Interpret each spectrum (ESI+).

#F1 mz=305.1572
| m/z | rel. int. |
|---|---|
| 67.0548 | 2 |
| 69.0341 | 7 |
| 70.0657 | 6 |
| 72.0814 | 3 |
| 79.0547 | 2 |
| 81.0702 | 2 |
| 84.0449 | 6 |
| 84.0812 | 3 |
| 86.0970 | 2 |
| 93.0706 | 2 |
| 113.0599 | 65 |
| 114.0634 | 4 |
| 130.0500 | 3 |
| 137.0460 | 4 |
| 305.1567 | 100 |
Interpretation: Tentatively Hexaethylene glycol, OCCOCCOCCOCCOCCOCCO (C12H26O7, [M+Na]+). This ion alone may not settle the call. Confidence 0.70. It comes off at 123 s.
Peaks: 69.0341 = C4H5O+; 113.0599 = C6H9O2+; 305.1567 = C12H26NaO7+ precursor

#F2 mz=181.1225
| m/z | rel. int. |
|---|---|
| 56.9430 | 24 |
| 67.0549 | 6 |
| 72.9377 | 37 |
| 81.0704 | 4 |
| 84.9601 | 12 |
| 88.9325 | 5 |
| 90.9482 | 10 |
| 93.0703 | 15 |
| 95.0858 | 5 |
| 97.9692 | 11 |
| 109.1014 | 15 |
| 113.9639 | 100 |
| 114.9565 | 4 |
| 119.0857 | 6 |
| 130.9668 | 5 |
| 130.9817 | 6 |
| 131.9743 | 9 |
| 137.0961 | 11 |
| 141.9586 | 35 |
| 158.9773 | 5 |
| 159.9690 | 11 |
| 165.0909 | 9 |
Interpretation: Ion formula probably C11H17O2+. A better scan would help confirm this. Much of the strong signal is not assigned to this ion. It comes off at 121 s.

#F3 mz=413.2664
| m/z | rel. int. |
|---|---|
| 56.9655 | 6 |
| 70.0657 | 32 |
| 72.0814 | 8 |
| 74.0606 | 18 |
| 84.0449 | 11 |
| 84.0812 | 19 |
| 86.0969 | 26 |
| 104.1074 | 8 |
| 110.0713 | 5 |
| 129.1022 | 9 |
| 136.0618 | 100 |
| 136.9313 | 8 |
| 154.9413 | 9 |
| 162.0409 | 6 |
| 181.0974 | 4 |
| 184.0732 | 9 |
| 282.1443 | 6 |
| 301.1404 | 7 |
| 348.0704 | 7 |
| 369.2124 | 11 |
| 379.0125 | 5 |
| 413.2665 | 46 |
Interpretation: Fragments with one fitting formula: 110.0713 C5H8N3+, 104.1074 C5H14NO+, 86.0969 C5H12N+, 84.0812 C5H10N+, 84.0449 C4H6NO+, 74.0606 C3H8NO+, 72.0814 C4H10N+, 70.0657 C4H8N+. Commonly read as 84.0812 (lysine or pipecolate immonium), 70.0657 (proline immonium), though other structures fit. It comes off at 124 s.

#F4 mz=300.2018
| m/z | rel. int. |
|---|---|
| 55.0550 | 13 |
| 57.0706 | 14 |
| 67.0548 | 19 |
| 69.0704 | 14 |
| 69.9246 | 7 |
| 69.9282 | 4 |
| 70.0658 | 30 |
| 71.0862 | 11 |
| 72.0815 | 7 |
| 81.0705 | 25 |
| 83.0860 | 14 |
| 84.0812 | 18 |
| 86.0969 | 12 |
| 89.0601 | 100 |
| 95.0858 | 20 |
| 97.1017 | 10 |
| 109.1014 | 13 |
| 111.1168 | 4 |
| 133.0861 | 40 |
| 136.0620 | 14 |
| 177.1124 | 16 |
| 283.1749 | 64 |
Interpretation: Ion formula probably C12H30NO7+. A better scan would help confirm this. Confidence 0.80. It comes off at 124 s.
Peaks: 55.0550 = C4H7+; 57.0706 = C4H9+; 67.0548 = C5H7+; 69.0704 = C5H9+; 71.0862 = C5H11+; 81.0705 = C6H9+; 83.0860 = C6H11+; 89.0601 = C4H9O2+; 95.0858 = C7H11+; 97.1017 = C7H13+; 109.1014 = C8H13+; 111.1168 = C8H15+; 133.0861 = C6H13O3+; 283.1749 = C12H27O7+ (NH3 lost)

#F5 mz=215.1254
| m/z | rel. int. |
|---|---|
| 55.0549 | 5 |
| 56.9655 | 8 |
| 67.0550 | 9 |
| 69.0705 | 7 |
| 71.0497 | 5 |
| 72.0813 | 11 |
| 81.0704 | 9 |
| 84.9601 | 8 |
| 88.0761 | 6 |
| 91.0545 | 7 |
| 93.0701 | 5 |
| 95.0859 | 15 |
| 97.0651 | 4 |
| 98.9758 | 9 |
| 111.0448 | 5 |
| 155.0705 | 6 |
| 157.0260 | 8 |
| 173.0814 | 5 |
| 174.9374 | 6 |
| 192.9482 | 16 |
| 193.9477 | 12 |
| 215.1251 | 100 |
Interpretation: Fragments with one fitting formula: 155.0705 C8H11O3+, 72.0813 C4H10N+. It comes off at 122 s.

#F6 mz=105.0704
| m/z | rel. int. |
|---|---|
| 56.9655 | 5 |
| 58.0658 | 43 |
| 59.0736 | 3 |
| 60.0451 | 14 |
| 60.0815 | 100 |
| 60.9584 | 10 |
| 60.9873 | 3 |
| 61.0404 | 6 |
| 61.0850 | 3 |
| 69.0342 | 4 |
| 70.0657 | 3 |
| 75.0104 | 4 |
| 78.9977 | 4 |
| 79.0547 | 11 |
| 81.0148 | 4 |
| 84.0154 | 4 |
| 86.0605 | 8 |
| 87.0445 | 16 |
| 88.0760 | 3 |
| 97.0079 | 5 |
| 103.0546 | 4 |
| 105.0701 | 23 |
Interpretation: Fragments with one fitting formula: 79.0547 C6H7+. It comes off at 122 s.

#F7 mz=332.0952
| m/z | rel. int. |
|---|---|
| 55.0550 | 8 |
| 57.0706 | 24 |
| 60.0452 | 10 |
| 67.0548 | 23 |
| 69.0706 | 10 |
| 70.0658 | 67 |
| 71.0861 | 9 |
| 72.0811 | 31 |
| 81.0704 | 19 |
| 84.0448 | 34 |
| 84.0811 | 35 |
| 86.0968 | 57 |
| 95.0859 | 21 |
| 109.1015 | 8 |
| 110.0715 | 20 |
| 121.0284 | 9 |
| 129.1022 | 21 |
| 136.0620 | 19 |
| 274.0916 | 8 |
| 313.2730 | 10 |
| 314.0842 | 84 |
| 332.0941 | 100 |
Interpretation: [M+Na]+ of C11H19NO9; a weak lead is N-acetylneuraminate, CC(=O)NC1C(O)CC(O)(C(=O)O)OC1C(O)C(O)CO or something close to it. A better scan would help confirm this. Confidence 0.53. It comes off at 124 s.
Peaks: 55.0550 = C4H7+; 57.0706 = C4H9+; 60.0452 = C2H6NO+; 67.0548 = C5H7+; 69.0706 = C5H9+; 70.0658 = C4H8N+; 71.0861 = C5H11+; 72.0811 = C4H10N+; 81.0704 = C6H9+; 84.0448 = C4H6NO+; 84.0811 = C5H10N+; 86.0968 = C5H12N+; 95.0859 = C7H11+; 109.1015 = C8H13+; 121.0284 = C7H5O2+; 274.0916 = C9H17NNaO7+ (C2H2O2 lost); 314.0842 = C11H17NNaO8+ (H2O lost); 332.0941 = C11H19NNaO9+ precursor
Candidates for C11H19NO9 [M+Na]+, with the chance of each: N-acetylneuraminate, CC(=O)NC1C(O)CC(O)(C(=O)O)OC1C(O)C(O)CO 0.17; CC(=O)NC(C(O)C(O)CO)C1OC(O)(C(=O)O)CC1O 0.15; Aceneuramic acid, CC(=O)NC(C(O)CC(=O)C(=O)O)C(O)C(O)C(O)CO 0.05; CC(=O)NC(O)(CC(=O)C(=O)O)CC(O)C(O)C(O)CO 0.05; none of these 0.58

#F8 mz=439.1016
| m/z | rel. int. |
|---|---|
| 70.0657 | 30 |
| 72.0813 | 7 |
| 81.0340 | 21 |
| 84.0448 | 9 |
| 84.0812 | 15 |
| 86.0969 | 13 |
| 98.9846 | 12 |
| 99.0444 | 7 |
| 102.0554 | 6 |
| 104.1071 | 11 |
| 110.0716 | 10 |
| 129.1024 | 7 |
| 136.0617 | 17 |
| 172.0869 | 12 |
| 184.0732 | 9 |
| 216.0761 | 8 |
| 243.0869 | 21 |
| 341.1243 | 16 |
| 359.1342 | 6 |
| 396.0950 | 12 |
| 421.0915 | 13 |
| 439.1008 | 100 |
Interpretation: Ion formula C17H20N4O8P+; adduct and structure open. A better scan would help confirm this. Confidence 0.96. It comes off at 124 s.
Peaks: 70.0657 = C4H8N+; 72.0813 = C4H10N+; 81.0340 = C5H5O+; 84.0448 = C4H6NO+; 84.0812 = C5H10N+; 86.0969 = C5H12N+; 98.9846 = H4O4P+; 99.0444 = C5H7O2+; 102.0554 = C4H8NO2+; 104.1071 = C5H14NO+; 110.0716 = C5H8N3+; 129.1024 = C6H13N2O+; 136.0617 = C4H10NO4+; 172.0869 = C10H10N3+; 341.1243 = C17H17N4O4+ (H3PO4 lost); 396.0950 = C16H19N3O7P+ (HNCO lost); 421.0915 = C17H18N4O7P+ (H2O lost); 439.1008 = C17H20N4O8P+ precursor
Candidates for C17H19N4O8P [M+H]+, with the chance of each: Cc1cc2nc3c(O)nc(=O)nc-3n(CC(O)C(O)C3COP(=O)(O)O3)c2cc1C 0.12; Cc1cc2nc3c(=O)[nH]c(=O)nc-3n(CC(O)C3OP(=O)(O)OCC3O)c2cc1C (in silico) 0.04; none of these 0.84

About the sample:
Species: Mus musculus
Mass spectrometer: Q Exactive
Run details: treatment: vehicle; latitude and longitude as deposited: 35.19 N, 97.44 W; method: C8 column, positive mode, Q Exactive; extract: methanol-water (1:1); material: heart slices
Data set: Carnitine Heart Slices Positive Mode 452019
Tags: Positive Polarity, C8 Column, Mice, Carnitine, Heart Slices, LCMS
